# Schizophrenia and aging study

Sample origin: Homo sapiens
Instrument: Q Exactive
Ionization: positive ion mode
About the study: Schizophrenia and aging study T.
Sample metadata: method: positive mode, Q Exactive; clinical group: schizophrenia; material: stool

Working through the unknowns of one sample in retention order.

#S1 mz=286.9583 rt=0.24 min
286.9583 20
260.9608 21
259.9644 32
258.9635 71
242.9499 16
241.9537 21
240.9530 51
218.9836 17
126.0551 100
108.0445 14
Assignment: Likely inorganic or metal-containing ion. Estimated probability 0.80.

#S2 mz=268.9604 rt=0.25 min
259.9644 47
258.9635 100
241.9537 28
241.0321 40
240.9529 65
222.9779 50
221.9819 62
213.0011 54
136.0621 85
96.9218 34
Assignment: Likely inorganic or metal-containing ion. Estimated probability 0.80.

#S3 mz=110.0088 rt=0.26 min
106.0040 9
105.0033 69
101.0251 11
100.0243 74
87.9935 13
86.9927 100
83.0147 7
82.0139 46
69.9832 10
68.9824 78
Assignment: Reads as magnesium adduct ion (MgC3H4NO2+). Estimated probability 0.96.

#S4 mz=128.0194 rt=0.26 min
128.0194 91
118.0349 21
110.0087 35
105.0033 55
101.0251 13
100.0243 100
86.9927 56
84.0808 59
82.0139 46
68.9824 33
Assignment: Reads as magnesium adduct ion (MgC3H6NO3+). Estimated probability 0.73.

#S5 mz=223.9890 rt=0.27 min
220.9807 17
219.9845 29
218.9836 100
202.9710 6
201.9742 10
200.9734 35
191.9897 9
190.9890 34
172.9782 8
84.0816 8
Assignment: Likely metal adduct ion. Estimated probability 0.58.

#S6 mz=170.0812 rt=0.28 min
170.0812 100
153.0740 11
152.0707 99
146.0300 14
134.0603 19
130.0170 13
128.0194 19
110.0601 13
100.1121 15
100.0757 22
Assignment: Likely formula C8H11NO3 ([M+H]+, ion C8H12NO3+). Estimated probability 0.88.
Annotated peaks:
170.0812 = precursor
152.0707 = C8H10NO2+ (H2O lost)
134.0603 = C8H8NO+ (2 H2O lost)
110.0601 = C6H8NO+ (C2H4O2 lost)
100.0757 = C5H10NO+ (C3H2O2 lost)

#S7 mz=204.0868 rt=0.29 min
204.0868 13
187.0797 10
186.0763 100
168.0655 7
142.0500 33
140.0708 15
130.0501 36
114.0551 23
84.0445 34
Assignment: Likely formula C8H13NO5 ([M+H]+, ion C8H14NO5+). Class: Carboxylic acids and derivatives. Estimated probability 0.84.
Annotated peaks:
204.0868 = precursor
186.0763 = C8H12NO4+ (H2O lost)
168.0655 = C8H10NO3+ (2 H2O lost)
142.0500 = C6H8NO3+ (C2H6O2 lost)
140.0708 = C7H10NO2+ (CH2O2 + H2O lost)
130.0501 = C5H8NO3+ (C3H6O2 lost)
114.0551 = C5H8NO2+ (C3H6O3 lost)
84.0445 = C4H6NO+

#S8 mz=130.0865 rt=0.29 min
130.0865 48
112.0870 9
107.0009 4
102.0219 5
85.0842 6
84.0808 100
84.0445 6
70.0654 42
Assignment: Likely formula C6H11NO2 ([M+H]+, ion C6H12NO2+). Class: Carboxylic acids and derivatives. This scan alone may not settle the call. Estimated probability 0.92.
Structure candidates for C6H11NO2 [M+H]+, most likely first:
Pipecolic acid, O=C(O)C1CCCCN1 (0.32)
N-Methyl-L-proline, CN1CCCC1C(=O)O (0.03)
something else (0.65)
Annotated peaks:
130.0865 = precursor
84.0808 = C5H10N+ (CH2O2 lost)
84.0445 = C4H6NO+ (C2H6O lost)
70.0654 = C4H8N+ (C2H4O2 lost)

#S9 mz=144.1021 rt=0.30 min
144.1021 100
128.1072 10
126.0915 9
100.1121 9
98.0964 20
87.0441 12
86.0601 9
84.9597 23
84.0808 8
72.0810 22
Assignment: Composition C7H14NO2+; not identified further. Estimated probability 1.00.
Annotated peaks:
144.1021 = precursor
126.0915 = C7H12NO+ (H2O lost)
100.1121 = C6H14N+ (CO2 lost)
98.0964 = C6H12N+ (CH2O2 lost)
87.0441 = C4H7O2+ (C3H7N lost)
86.0601 = C4H8NO+ (C3H6O lost)
84.0808 = C5H10N+ (C2H4O2 lost)
72.0810 = C4H10N+ (C3H4O2 lost)

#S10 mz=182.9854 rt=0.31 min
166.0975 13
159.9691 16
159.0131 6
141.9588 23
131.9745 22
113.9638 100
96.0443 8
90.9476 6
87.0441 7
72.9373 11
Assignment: Likely inorganic or metal-containing ion. Estimated probability 0.80.

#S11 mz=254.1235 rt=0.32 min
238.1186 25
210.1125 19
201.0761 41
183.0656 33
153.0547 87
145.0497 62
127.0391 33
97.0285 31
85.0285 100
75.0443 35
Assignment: Ion formula probably C9H20NO7+. Estimated probability 0.67.
Structure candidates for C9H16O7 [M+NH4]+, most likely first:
OCC1OC(OC2CC2O)C(O)C(O)C1O (0.20)
2-(hydroxymethyl)-6-(oxetan-2-yloxy)oxane-3,4,5-triol, OCC1OC(OC2CCO2)C(O)C(O)C1O (0.12)
COC1OC(CO)C(OC(C)=O)C(O)C1O (0.07)
2-(hydroxymethyl)-6-(oxiran-2-ylmethoxy)oxane-3,4,5-triol, OCC1OC(OCC2CO2)C(O)C(O)C1O (0.04)
something else (0.57)
Annotated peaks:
201.0761 = C9H13O5+ (2 H2O + NH3 lost)
183.0656 = C9H11O4+ (H9NO3 lost)
153.0547 = C8H9O3+
145.0497 = C6H9O4+
127.0391 = C6H7O3+
97.0285 = C5H5O2+
85.0285 = C4H5O2+
75.0443 = C3H7O2+

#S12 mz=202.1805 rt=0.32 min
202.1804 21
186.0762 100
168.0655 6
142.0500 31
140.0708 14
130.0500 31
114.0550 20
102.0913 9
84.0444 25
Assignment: Composition C11H24NO2+; not identified further. Much of the strong signal is not assigned to this ion.

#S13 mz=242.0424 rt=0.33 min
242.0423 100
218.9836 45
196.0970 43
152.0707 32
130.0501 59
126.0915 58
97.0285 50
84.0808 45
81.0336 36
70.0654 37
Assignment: Fragments with one fitting formula: 130.0501 C5H8NO3+, 97.0285 C5H5O2+, 84.0808 C5H10N+, 81.0336 C5H5O+, 70.0654 C4H8N+. Possible markers: 84.0808 (lysine or pipecolate immonium), 70.0654 (proline immonium).

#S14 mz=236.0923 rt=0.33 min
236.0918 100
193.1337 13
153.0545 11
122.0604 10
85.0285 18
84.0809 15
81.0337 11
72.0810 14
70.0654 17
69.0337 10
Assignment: Candidate ion formulas, none certain: C12H14NO4+ (78% of fragment height). The first would be C12H13NO4 as [M+H]+. If C12H14NO4+: main product ions: 153.0545 C8H9O3+, 122.0604 C7H8NO+, 85.0285 C4H5O2+, 84.0809 C5H10N+, 81.0337 C5H5O+, 72.0810 C4H10N+, 70.0654 C4H8N+, 69.0337 C4H5O+.

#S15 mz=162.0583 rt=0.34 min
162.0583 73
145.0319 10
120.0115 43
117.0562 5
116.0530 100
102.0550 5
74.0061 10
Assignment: [M+H]+ of C6H11NO2S; best candidate, uncertain: S-allyl-L-cysteine, C=CCSCC(N)C(=O)O. Class: Carboxylic acids and derivatives. Estimated probability 0.58.
Structure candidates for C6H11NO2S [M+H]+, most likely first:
S-allyl-L-cysteine, C=CCSCC(N)C(=O)O (0.58)
6-methylthiomorpholine-3-carboxylic acid, CC1CNC(C(=O)O)CS1 (0.05)
5-methylthiomorpholine-3-carboxylic acid, CC1CSCC(C(=O)O)N1 (0.03)
something else (0.34)
Annotated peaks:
162.0583 = precursor
145.0319 = C6H9O2S+ (NH3 lost)
120.0115 = C3H6NO2S+ (C3H6 lost)
116.0530 = C5H10NS+ (CH2O2 lost)
102.0550 = C4H8NO2+ (C2H4S lost)
74.0061 = C2H4NS+ (C4H8O2 lost)

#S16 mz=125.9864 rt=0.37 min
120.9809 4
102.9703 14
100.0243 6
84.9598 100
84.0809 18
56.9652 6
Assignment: Likely inorganic or metal-containing ion. Estimated probability 0.80.

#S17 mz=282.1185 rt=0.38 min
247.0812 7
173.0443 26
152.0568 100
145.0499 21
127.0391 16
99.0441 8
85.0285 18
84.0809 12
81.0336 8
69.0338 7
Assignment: Fragments with one fitting formula: 145.0499 C6H9O4+, 99.0441 C5H7O2+, 85.0285 C4H5O2+, 84.0809 C5H10N+, 81.0336 C5H5O+, 69.0338 C4H5O+.

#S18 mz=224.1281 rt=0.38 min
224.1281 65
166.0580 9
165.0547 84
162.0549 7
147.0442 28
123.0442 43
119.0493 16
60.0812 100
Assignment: [M]+ of C12H18NO3, probably tyrosine betaine, C[N+](C)(C)C(Cc1ccc(O)cc1)C(=O)O. Class: Carboxylic acids and derivatives. Estimated probability 0.74.
Structure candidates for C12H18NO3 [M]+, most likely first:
tyrosine betaine, C[N+](C)(C)C(Cc1ccc(O)cc1)C(=O)O (0.74)
something else (0.26)
Annotated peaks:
224.1281 = precursor
165.0547 = C9H9O3+ (C3H9N lost)
162.0549 = C9H8NO2+ (C3H10O lost)
147.0442 = C9H7O2+ (C3H11NO lost)
123.0442 = C7H7O2+
119.0493 = C8H7O+
60.0812 = C3H10N+ protonated trimethylamine

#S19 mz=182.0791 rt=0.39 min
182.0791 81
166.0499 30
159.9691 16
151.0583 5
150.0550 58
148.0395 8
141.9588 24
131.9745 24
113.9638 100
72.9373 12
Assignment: Composition C7H13NNaO3+; not identified further. This ion alone may not settle the call. Much of the strong signal is not assigned to this ion.

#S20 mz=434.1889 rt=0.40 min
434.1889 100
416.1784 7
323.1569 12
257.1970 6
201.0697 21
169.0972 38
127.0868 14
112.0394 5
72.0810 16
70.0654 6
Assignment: Likely formula C17H31N5O4S2 ([M+H]+, ion C17H32N5O4S2+). Estimated probability 0.87.
Annotated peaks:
434.1889 = precursor
416.1784 = C17H30N5O3S2+ (H2O lost)
323.1569 = C12H27N4O2S2+
257.1970 = C12H25N4O2+
169.0972 = C8H13N2O2+
127.0868 = C6H11N2O+
112.0394 = C5H6NO2+
72.0810 = C4H10N+
70.0654 = C4H8N+

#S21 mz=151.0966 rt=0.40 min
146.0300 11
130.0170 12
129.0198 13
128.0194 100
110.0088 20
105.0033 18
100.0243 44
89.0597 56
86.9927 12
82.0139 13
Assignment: Composition C6H15O4+; not identified further. Much of the strong signal is not assigned to this ion.

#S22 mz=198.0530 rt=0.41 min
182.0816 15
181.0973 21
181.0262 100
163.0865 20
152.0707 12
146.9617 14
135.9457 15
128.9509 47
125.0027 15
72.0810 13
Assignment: Ion formula probably C10H9NNaO2+. This ion alone may not settle the call. Much of the strong signal is not assigned to this ion.

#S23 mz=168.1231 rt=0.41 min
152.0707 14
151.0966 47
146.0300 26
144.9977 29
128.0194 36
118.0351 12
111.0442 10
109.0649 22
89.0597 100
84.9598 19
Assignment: [M+NH4]+ of C6H14O4; best candidate, uncertain: Triethylene glycol, OCCOCCOCCO.

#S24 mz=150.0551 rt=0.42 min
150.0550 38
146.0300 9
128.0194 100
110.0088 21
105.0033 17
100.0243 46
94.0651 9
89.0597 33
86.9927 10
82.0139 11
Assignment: Composition C8H8NO2+; not identified further. This scan alone may not settle the call. Much of the strong signal is not assigned to this ion.

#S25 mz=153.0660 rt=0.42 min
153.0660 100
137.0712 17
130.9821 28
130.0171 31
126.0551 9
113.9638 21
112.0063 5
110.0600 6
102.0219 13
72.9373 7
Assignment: Composition C7H9N2O2+; not identified further.

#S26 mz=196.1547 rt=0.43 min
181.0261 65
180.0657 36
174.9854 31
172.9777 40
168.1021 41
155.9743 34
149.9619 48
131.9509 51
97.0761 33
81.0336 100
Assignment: Ion formula probably C8H22NO4+. This spectrum alone may not be enough to confirm it. Much of the strong signal is not assigned to this ion.

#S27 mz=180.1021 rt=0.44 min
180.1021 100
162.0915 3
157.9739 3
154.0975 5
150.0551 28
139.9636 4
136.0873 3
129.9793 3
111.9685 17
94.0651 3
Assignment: Likely formula C10H13NO2 ([M+H]+, ion C10H14NO2+).

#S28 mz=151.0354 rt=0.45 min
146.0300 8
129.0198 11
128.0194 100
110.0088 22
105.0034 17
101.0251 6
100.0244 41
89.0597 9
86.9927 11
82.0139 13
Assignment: Reads as magnesium adduct ion (MgC5H7N2O2+). Estimated probability 0.79.

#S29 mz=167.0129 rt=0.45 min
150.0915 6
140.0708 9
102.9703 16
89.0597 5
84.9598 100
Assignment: Likely inorganic or metal-containing ion. Estimated probability 0.80.

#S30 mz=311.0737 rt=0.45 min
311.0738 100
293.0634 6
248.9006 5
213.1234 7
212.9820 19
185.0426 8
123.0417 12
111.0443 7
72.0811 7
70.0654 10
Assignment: Precursor loses H2O to 293.0634. Fragments with one fitting formula: 111.0443 C6H7O2+, 72.0811 C4H10N+, 70.0654 C4H8N+. Possible markers: 70.0654 (proline immonium).
